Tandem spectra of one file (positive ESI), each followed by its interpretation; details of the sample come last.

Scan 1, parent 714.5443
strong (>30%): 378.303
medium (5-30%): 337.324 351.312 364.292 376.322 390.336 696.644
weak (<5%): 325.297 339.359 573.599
Composition C40H77NO7P+; not identified further. A better scan would help confirm this. RT = 57.2 min

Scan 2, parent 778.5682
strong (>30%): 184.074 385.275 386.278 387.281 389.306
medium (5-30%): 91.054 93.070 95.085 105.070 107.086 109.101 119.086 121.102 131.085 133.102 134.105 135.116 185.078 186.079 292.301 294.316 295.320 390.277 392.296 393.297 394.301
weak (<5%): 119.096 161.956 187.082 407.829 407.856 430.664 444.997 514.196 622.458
Fragments with one fitting formula: 131.085 C10H11+, 121.102 C9H13+, 119.086 C9H11+, 107.086 C8H11+, 105.070 C8H9+, 95.085 C7H11+, 93.070 C7H9+, 91.054 C7H7+. RT = 57.6 min

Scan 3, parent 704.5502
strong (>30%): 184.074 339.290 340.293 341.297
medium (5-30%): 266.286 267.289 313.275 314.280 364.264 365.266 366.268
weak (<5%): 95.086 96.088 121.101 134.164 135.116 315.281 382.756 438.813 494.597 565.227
Best ion formula, uncertain: C39H77NO7P+. The selected precursor is its M+2 isotope peak. Confidence 0.82. RT = 57.7 min

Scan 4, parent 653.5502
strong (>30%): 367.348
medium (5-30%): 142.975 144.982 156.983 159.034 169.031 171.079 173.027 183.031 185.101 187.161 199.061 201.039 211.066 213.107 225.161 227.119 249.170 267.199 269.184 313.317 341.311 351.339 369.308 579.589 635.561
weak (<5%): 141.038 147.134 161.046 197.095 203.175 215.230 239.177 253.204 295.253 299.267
Composition C43H73O4+; not identified further. A better scan would help confirm this. Much of the strong signal is not assigned to this ion. RT = 57.1 min

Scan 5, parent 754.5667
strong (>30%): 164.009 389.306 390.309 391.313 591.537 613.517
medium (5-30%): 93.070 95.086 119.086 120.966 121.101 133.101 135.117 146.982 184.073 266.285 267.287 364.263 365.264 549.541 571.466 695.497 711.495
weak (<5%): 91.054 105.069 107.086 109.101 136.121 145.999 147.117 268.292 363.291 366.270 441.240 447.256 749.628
Fragments with one fitting formula: 135.117 C10H15+, 133.101 C10H13+, 121.101 C9H13+, 119.086 C9H11+, 95.086 C7H11+, 93.070 C7H9+. RT = 57.4 min

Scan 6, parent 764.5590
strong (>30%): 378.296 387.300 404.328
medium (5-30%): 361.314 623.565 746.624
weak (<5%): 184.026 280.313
Composition C44H79NO7P+; not identified further. A better scan would help confirm this. RT = 57.1 min

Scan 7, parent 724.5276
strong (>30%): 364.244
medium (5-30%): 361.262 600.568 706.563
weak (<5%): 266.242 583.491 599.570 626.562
Composition C41H75NO7P+; not identified further. A better scan would help confirm this. RT = 57.2 min

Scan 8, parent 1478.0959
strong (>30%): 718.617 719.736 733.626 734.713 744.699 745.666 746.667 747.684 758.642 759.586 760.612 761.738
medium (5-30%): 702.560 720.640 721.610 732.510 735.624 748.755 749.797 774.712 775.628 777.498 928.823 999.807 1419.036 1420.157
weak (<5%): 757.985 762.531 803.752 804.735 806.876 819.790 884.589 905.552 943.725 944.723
Best ion formula, uncertain: C82H156N2NaO14P2+. This ion alone may not settle the call. Much of the strong signal is not assigned to this ion. RT = 57.7 min

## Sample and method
Organism: Homo sapiens
Mass spectrometer: LTQ Orbitrap Velos
Study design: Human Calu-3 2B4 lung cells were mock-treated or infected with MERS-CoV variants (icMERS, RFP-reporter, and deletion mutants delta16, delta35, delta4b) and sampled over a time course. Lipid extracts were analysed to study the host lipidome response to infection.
Time: 0 hours
Method: lipidomics, positive mode
Treatment: icMERS-CoV infection
Material: Calu-3 2B4 cells
Dataset: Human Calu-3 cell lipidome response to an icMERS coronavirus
